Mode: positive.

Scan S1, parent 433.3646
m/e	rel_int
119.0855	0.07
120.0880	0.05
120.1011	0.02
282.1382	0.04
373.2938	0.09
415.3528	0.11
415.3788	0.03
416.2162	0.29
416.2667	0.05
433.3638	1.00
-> Losses from the precursor: H2O to 415.3528. Fragments with one fitting formula: 120.1011 C5H14NO2+, 119.0855 C9H11+. Eluted at 3.1 min.

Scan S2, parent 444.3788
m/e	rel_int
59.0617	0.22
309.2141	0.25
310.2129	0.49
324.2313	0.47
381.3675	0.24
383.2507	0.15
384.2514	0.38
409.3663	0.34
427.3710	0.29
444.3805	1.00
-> Unassigned. Eluted at 3.1 min.

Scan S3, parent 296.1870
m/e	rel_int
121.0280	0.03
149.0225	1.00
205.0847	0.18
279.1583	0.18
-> [M+NH4]+ of C16H22O4; probably Dibutyl phthalate, CCCCOC(=O)c1ccccc1C(=O)OCCCC or a near isomer. Class: Benzene and substituted derivatives. Eluted at 3.1 min.
Assigned peaks: 279.1583 C16H23O4+; 149.0225 C8H5O3+
Ranked candidates for C16H22O4 [M+NH4]+: Dibutyl phthalate, CCCCOC(=O)c1ccccc1C(=O)OCCCC: 0.45; Diisobutyl phthalate, CC(C)COC(=O)c1ccccc1C(=O)OCC(C)C: 0.03; other: 0.52

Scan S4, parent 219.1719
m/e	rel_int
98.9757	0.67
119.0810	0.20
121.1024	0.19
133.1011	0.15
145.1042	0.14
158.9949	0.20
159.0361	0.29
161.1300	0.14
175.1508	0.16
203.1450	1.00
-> Unknown. Eluted at 3.2 min.

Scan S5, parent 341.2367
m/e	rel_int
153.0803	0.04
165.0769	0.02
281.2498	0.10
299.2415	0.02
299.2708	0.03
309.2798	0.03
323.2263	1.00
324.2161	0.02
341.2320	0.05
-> Likely calcium adduct ion: CaC18H37O3+. Eluted at 3.2 min.

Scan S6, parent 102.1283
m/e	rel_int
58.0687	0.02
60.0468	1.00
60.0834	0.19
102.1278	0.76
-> Tentative composition C6H16N+. Eluted at 3.3 min.

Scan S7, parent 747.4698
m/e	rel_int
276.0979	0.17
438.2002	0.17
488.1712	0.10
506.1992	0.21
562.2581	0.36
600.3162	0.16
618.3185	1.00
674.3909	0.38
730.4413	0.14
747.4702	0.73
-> Losses from the precursor: NH3 to 730.4413. Tentative formulas, best first: C43H63N4O7+ (score 0.21, explains 75%). Eluted at 3.4 min.

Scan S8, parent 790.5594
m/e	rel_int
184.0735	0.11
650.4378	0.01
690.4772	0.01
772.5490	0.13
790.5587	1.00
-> Tentative composition C42H81NO10P+. Class: Glycerophospholipids. Eluted at 3.6 min.
Assigned peaks: 790.5587 precursor; 772.5490 C42H79NO9P+; 650.4378 C33H65NO9P+; 184.0735 C5H15NO4P+

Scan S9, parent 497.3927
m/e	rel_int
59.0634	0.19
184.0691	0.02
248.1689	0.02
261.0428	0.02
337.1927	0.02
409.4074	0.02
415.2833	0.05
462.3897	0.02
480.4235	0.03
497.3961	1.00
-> Tentative composition C28H53N2O5+. Another ion of the same compound would help confirm this. Eluted at 4.0 min.

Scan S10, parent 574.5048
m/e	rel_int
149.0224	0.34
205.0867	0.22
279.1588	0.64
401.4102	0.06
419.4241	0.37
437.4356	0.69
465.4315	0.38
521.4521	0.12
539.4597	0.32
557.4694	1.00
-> Tentative composition C33H68NO6+. This scan alone may not settle the call. Eluted at 4.1 min.

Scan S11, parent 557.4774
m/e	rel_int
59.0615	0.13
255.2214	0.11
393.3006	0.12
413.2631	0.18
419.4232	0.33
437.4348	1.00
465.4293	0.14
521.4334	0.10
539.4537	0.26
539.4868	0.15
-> Tentative composition C33H65O6+. Eluted at 4.2 min.
Assigned peaks: 465.4293 C30H57O3+; 437.4348 C29H57O2+; 419.4232 C29H55O+

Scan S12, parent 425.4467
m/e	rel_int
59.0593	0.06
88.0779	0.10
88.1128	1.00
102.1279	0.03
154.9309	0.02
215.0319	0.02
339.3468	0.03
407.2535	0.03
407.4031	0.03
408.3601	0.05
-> Fragments with one fitting formula: 88.1128 C5H14N+. Tentative formulas, best first: C27H57N2O+ (score 0.38, explains 37%). Eluted at 4.5 min.

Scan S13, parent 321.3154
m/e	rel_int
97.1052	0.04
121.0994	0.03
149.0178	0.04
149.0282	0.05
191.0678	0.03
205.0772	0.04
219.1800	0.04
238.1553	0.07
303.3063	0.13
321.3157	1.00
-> The ion is C22H41O+. Eluted at 4.5 min.

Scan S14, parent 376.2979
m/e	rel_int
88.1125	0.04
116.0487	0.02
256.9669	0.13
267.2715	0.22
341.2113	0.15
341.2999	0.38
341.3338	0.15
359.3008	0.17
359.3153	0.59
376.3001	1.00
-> Tentative composition C22H43KNO+. Another ion of the same compound would help confirm this. Eluted at 4.5 min.

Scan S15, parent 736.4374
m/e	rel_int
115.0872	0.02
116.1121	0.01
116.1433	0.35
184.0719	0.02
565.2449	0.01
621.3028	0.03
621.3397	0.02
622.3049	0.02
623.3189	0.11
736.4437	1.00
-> Fragments with one fitting formula: 116.1433 C7H18N+, 115.0872 C5H11N2O+. Tentative formulas, best first: C50H58NO4+ (score 0.27, explains 75%). Eluted at 4.7 min.

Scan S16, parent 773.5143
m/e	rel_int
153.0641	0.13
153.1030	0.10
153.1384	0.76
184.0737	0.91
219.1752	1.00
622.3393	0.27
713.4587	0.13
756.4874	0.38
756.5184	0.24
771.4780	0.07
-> Losses from the precursor: NH3 to 756.4874. Fragments with one fitting formula: 153.1384 C9H17N2+, 153.1030 C8H13N2O+. Eluted at 4.7 min.

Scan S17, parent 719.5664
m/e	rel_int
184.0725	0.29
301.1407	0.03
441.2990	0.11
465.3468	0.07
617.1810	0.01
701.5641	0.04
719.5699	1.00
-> Tentative formulas, best first: C39H80N2O7P+ (score 0.12, explains 81%). Eluted at 4.8 min.

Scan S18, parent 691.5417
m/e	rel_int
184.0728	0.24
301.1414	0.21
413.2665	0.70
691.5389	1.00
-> Tentative formulas, best first: C37H76N2O7P+ (score 0.22, explains 96%). Eluted at 4.9 min.

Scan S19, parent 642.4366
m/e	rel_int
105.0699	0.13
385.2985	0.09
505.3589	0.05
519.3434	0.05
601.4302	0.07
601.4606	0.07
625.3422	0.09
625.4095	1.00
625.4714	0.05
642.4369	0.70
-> Tentative composition C38H60NO7+. Eluted at 5.0 min.
Assigned peaks: 642.4369 precursor; 625.4095 C38H57O7+; 105.0699 C8H9+
Ranked candidates for C38H56O7 [M+NH4]+: CCCCCCCCCCCCCCCC(=O)OCC(O)C1OC(c2ccc(C)cc2)OC2COC(c3ccc(C)cc3)OC21 (in silico): 0.10; other: 0.90

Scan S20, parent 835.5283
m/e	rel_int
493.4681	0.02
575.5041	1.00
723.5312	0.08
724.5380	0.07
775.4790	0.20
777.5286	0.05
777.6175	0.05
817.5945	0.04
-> Tentative composition C43H80O13P+. Another ion of the same compound would help confirm this. Eluted at 5.3 min.
Assigned peaks: 777.5286 C41H78O11P+; 775.4790 C40H72O12P+; 723.5312 C42H76O7P+; 575.5041 C37H67O4+

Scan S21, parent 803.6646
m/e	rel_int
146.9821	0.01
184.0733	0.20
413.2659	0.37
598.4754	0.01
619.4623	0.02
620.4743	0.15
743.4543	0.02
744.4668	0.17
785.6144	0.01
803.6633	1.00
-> Tentatively the lipid SM 40:1;O3 (C45H91N2O7P, [M+H]+). Eluted at 5.4 min.
Assigned peaks: 803.6633 precursor; 184.0733 C5H15NO4P+

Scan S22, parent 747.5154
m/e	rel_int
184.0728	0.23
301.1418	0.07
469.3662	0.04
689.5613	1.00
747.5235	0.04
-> Tentative composition C40H76O10P+. Another ion of the same compound would help confirm this. Much of the strong signal is not assigned to this ion. Eluted at 5.5 min.

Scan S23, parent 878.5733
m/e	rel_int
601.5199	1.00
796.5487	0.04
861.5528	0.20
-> Probably PI 36:3, C45H81O13P, as [M+NH4]+. Eluted at 5.5 min.
Assigned peaks: 861.5528 C45H82O13P+; 796.5487 C44H79NO9P+; 601.5199 C39H69O4+

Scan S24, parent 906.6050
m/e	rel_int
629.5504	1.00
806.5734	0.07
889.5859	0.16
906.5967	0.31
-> C47H89NO13P+; most likely C47H85O13P as [M+NH4]+. No structure assigned. Class: Glycerophospholipids. Eluted at 6.2 min.
Assigned peaks: 906.5967 precursor; 629.5504 C41H73O4+

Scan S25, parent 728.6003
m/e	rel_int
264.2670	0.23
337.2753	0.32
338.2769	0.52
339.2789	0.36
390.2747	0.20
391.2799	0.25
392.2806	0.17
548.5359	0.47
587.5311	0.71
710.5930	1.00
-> C42H82NO8+; most likely C42H81NO8 as [M+H]+. No structure assigned. Class: Sphingolipids. Eluted at 6.8 min.
Assigned peaks: 710.5930 C42H80NO7+; 392.2806 C23H38NO4+; 390.2747 C24H38O4+•; 337.2753 C21H37O3+; 264.2670 C18H34N+

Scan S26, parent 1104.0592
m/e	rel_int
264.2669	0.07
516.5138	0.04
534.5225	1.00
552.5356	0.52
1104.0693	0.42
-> Tentative composition C70H139N2O6+. Much of the strong signal is not assigned to this ion. Eluted at 7.2 min.

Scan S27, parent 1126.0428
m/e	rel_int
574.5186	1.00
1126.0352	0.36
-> Tentative composition C70H138N2NaO6+. Another ion of the same compound would help confirm this. Much of the strong signal is not assigned to this ion. Eluted at 7.2 min.

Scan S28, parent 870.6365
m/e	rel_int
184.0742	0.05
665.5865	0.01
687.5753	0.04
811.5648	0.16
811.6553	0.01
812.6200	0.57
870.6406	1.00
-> Tentative composition C50H90NNaO7P+. Eluted at 7.5 min.

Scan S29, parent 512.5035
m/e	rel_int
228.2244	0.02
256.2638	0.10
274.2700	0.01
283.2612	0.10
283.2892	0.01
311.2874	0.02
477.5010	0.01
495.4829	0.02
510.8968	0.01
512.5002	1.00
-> Tentative composition C32H66NO3+. The call may need more than this one scan. Eluted at 7.6 min.

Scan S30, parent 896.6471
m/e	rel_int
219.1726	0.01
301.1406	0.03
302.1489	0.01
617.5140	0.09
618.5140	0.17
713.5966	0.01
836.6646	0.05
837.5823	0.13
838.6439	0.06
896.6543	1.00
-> C52H92NNaO7P+; most likely C52H92NO7P as [M+Na]+. No structure assigned. Class: Glycerophospholipids. Eluted at 7.9 min.
Assigned peaks: 896.6543 precursor; 302.1489 C12H26NNaO4P+; 219.1726 C13H24NaO+

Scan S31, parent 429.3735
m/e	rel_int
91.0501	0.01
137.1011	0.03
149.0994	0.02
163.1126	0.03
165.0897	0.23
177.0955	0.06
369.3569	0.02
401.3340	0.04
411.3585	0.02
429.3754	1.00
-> The ion is C29H49O2+. Eluted at 8.0 min.

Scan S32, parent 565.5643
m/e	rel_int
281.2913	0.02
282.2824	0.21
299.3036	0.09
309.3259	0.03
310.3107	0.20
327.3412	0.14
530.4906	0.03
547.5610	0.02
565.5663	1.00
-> Tentative composition C36H73N2O2+. The call may need more than this one scan. Eluted at 8.1 min.

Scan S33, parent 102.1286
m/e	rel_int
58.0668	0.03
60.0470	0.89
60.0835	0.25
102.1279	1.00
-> Tentative composition C6H16N+. Eluted at 8.1 min.

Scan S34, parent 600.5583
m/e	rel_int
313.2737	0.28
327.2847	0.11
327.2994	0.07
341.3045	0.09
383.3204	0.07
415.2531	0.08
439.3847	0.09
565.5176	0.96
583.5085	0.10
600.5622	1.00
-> Tentative formulas, best first: C36H74NO5+ (score 0.42, explains 34%). Eluted at 8.1 min.

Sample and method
Sample origin: Homo sapiens
Material: plasma
Method: reversed-phase LC-MS positive mode QTOF
Neuropathy: present
Clinical group: pre-diabetic
Study: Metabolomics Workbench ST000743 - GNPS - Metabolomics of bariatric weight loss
Keywords: Metabolomics Workbench, ST000743, MS analysis
MassIVE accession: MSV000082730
